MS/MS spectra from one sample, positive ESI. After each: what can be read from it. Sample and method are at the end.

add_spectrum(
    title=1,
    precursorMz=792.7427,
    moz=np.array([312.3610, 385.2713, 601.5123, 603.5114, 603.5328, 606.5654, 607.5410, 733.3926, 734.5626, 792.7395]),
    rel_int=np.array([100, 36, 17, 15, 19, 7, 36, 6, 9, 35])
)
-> Ion formula probably C50H98NO5+. It comes off at 5.5 min.

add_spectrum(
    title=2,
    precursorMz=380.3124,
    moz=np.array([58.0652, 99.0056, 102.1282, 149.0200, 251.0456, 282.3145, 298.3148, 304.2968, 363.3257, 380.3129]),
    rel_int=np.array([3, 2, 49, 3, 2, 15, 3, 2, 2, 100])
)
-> Low-mass fragments fit 102.1282 C6H16N+, 58.0652 C3H8N+. It comes off at 5.5 min.

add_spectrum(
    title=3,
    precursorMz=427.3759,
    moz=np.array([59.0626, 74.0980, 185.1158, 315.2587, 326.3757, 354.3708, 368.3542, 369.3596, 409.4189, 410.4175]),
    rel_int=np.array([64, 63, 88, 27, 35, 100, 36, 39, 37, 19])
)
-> C26H51O4+; most likely C26H50O4 as [M+H]+. No structure assigned. It comes off at 5.5 min.

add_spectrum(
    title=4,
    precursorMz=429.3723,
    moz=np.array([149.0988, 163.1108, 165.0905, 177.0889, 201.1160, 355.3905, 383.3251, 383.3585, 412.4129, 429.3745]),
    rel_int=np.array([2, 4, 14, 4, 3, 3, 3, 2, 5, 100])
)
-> The ion is C29H49O2+. It comes off at 5.5 min.

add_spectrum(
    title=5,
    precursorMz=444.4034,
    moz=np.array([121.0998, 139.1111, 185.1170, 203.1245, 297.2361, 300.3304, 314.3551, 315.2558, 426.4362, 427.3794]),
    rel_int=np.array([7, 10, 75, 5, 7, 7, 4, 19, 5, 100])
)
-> Candidate ion formulas, none certain: C26H54NO4+, score 0.87. The first would be C26H50O4 as [M+NH4]+. Assuming C26H54NO4+: assigned ions: 427.3794 C26H51O4+, 185.1170 C10H17O3+, 139.1111 C9H15O+. It comes off at 5.5 min.

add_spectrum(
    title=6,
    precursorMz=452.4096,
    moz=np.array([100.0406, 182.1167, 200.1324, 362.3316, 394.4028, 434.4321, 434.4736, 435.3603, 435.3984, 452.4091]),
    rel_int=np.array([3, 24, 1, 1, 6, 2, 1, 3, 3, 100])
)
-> Candidate ion formulas, none certain: C28H54NO3+, score 0.60. The first would be C28H53NO3 as [M+H]+. Assuming C28H54NO3+: fragment formulas: 394.4028 C26H52NO+, 182.1167 C10H16NO2+. It comes off at 5.5 min.

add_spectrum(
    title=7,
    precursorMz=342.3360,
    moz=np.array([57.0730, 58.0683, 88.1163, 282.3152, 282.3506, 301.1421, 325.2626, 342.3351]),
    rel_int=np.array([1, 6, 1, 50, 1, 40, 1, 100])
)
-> Ion formula probably C21H44NO2+. (p = 0.69). It comes off at 5.6 min.
Peaks: 342.3351: precursor; 282.3152: C19H40N+

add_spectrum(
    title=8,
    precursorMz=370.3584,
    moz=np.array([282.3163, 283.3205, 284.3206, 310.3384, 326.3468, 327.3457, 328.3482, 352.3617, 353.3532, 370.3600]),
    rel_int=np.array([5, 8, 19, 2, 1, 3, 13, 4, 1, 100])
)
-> Ion formula probably C23H46NO2+. What was isolated is the M+2 isotope of that ion. It comes off at 5.6 min.

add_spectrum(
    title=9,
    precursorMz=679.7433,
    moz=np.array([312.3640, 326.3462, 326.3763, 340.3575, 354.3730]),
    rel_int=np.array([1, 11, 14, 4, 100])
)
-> Candidate ion formulas, none certain: C45H95N2O+, score 0.30. It comes off at 5.6 min.

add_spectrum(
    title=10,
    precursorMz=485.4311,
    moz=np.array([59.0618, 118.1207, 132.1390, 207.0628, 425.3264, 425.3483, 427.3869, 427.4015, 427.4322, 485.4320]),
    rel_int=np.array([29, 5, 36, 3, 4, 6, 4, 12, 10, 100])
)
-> Ion formula probably C28H57N2O4+. This ion alone may not settle the call. (p = 0.75). It comes off at 5.7 min.
Peaks: 485.4320: precursor; 427.3869: C25H51N2O3+; 132.1390: C7H18NO+

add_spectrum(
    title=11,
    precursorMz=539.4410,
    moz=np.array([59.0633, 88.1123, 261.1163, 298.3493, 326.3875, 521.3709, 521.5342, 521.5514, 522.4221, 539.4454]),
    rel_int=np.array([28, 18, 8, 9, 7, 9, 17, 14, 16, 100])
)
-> Low-mass fragments fit 88.1123 C5H14N+. It comes off at 5.7 min.

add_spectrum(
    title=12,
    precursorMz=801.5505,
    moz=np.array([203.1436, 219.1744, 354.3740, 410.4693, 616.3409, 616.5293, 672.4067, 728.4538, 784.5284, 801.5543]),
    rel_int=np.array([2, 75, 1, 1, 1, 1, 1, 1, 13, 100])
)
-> [M+NH4]+ of C48H69N3O6; best candidate, uncertain: Irganox 3114, CC(C)(C)c1cc(Cn2c(=O)n(Cc3cc(C(C)(C)C)c(O)c(C(C)(C)C)c3)c(=O)n(Cc3cc(C(C)(C)C)c(O)c(C(C)(C)C)c3)c2=O)cc(C(C)(C)C)c1O. Class: Benzene and substituted derivatives. (p = 0.65). It comes off at 5.7 min.
Peaks: 801.5543: precursor; 784.5284: C48H70N3O6+; 219.1744: C15H23O+
Chance of each structure for C48H69N3O6 [M+NH4]+: Irganox 3114, CC(C)(C)c1cc(Cn2c(=O)n(Cc3cc(C(C)(C)C)c(O)c(C(C)(C)C)c3)c(=O)n(Cc3cc(C(C)(C)C)c(O)c(C(C)(C)C)c3)c2=O)cc(C(C)(C)C)c1O 0.65; none of these 0.35

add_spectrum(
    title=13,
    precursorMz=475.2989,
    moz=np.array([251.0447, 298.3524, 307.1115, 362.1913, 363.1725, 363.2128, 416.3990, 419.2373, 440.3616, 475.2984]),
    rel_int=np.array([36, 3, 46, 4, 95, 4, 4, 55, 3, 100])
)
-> Ion formula probably C28H44O4P+. This ion alone may not settle the call. It comes off at 5.7 min.

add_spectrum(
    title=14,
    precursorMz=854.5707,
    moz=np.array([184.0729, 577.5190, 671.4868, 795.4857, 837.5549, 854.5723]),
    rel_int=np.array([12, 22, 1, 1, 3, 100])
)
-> Ion formula probably C43H85NO13P+. (p = 0.59). It comes off at 5.7 min.
Peaks: 854.5723: precursor; 577.5190: C37H69O4+; 184.0729: C5H15NO4P+

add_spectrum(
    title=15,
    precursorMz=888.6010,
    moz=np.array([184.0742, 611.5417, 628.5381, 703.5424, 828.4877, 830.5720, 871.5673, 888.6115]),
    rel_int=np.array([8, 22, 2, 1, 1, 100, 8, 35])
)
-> Likely the lipid PI O-38:5 (C47H83O12P, [M+NH4]+). A better scan would help confirm this. (p = 0.70). It comes off at 5.8 min.
Peaks: 871.5673: C47H84O12P+; 830.5720: C45H83O11P+•; 611.5417: C41H71O3+; 184.0742: C5H15NO4P+

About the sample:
Organism: Mus musculus
Material: dorsal root ganglia
Strain: C57BL/6
Time: 24 weeks of age
Treatment: high-fat diet
Study: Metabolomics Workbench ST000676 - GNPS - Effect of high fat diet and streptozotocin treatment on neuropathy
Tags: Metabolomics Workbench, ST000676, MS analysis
